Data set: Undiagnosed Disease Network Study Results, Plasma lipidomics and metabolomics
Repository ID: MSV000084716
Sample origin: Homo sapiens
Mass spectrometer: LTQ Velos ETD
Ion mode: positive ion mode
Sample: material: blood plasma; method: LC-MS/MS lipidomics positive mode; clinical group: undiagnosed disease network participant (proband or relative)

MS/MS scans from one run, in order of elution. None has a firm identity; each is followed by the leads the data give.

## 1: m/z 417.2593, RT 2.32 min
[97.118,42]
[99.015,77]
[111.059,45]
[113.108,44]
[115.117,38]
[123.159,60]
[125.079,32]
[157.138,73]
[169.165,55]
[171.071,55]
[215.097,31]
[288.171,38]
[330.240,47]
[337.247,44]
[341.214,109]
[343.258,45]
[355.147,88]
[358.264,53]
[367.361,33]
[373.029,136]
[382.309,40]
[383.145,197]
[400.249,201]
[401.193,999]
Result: Tentative composition C21H38FN2O3S+. A better scan would help confirm this. Some main peaks are unassigned, so the spectrum may be mixed.

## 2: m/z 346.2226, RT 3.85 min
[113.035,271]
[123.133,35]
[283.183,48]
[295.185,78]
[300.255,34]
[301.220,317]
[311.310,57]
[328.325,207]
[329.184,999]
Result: The ion is C17H32NO6+. A better scan would help confirm this.

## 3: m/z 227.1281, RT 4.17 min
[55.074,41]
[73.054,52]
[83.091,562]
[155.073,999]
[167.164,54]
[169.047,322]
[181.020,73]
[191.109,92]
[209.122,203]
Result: Tentative composition C12H19O4+. A better scan would help confirm this. Some main peaks are unassigned, so the spectrum may be mixed.

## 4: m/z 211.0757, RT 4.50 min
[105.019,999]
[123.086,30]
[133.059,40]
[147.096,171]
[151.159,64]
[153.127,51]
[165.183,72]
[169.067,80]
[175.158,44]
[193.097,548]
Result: The ion is C14H11O2+. A better scan would help confirm this. Some main peaks are unassigned, so the spectrum may be mixed.

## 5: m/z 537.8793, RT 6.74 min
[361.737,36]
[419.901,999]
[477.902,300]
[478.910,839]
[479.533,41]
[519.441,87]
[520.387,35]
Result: Reads as inorganic or metal-containing ion.

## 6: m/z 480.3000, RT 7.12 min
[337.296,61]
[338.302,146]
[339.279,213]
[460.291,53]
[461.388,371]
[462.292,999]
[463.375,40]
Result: Tentative composition C23H45NO7P+. The selected precursor is its M+2 isotope peak.

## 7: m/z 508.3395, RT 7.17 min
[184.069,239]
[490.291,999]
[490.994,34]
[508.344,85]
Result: Tentative composition C25H51NO7P+. Some main peaks are unassigned, so the spectrum may be mixed.

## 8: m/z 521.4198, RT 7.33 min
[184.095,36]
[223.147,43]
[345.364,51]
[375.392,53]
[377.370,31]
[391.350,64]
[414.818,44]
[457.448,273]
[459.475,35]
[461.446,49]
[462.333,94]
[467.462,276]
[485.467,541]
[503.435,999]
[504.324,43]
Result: Tentative composition C32H57O5+. A better scan would help confirm this. Some main peaks are unassigned, so the spectrum may be mixed.

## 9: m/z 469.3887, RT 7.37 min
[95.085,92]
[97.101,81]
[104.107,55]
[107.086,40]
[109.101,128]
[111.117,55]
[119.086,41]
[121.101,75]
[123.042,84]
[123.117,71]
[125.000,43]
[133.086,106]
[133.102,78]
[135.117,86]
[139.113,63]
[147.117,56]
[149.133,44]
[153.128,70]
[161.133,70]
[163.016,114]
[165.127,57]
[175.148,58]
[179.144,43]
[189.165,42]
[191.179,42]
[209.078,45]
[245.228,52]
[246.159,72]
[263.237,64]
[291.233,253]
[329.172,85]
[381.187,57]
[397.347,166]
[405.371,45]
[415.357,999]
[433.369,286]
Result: Tentative composition C28H53O5+.
Peak assignments: 433.369: C28H49O3+ | 415.357: C28H47O2+ | 397.347: C28H45O+ | 263.237: C18H31O+ | 191.179: C14H23+ | 189.165: C14H21+ | 179.144: C12H19O+ | 175.148: C13H19+ | 165.127: C11H17O+ | 161.133: C12H17+ | 153.128: C10H17O+ | 149.133: C11H17+ | 147.117: C11H15+ | 139.113: C9H15O+ | 135.117: C10H15+ | 133.102: C10H13+ | 123.117: C9H15+ | 121.101: C9H13+ | 119.086: C9H11+ | 111.117: C8H15+ | 109.101: C8H13+ | 107.086: C8H11+ | 97.101: C7H13+ | 95.085: C7H11+

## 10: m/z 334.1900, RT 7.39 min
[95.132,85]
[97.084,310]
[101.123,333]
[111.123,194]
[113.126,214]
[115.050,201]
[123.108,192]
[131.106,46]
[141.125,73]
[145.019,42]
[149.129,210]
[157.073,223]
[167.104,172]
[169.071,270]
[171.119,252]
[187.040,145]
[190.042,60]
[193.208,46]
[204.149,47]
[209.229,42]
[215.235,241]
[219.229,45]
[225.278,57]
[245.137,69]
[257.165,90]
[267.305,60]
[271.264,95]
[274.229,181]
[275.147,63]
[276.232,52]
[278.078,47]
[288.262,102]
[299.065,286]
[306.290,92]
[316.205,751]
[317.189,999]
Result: Low-mass fragments fit 149.129 C6H17N2O2+, 115.050 C4H7N2O2+.

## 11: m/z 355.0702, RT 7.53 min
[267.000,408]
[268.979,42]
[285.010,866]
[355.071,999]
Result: Reads as siloxane background ion.

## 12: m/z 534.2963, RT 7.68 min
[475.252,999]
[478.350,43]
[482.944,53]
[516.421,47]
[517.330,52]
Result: The ion is C24H50KNO7P+. A better scan would help confirm this. Some main peaks are unassigned, so the spectrum may be mixed.

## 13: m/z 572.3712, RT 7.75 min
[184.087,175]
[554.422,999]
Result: The ion is C30H55NO7P+. A better scan would help confirm this. Some main peaks are unassigned, so the spectrum may be mixed.

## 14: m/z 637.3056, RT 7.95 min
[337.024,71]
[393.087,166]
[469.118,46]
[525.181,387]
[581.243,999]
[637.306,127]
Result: Tentative composition C33H51O8P2+. Another ion of the same compound would help confirm this.
Peak assignments: 637.306: precursor | 581.243: C29H43O8P2+ | 525.181: C25H35O8P2+ | 469.118: C21H27O8P2+ | 393.087: C15H23O8P2+ | 337.024: C11H15O8P2+

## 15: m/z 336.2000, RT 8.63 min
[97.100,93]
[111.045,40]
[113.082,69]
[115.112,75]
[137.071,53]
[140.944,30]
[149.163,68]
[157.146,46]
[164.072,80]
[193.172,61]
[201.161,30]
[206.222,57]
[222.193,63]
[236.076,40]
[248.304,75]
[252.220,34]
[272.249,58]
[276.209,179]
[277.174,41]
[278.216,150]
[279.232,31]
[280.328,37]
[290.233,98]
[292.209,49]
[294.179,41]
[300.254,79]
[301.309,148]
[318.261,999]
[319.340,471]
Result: Low-mass fragments fit 137.071 C7H9N2O+, 115.112 C7H15O+, 113.082 C4H9N4+.

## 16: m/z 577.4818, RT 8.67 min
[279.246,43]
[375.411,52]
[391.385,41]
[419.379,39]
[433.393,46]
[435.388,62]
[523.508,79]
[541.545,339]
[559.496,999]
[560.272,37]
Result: The ion is C36H65O5+. A better scan would help confirm this. Some main peaks are unassigned, so the spectrum may be mixed.
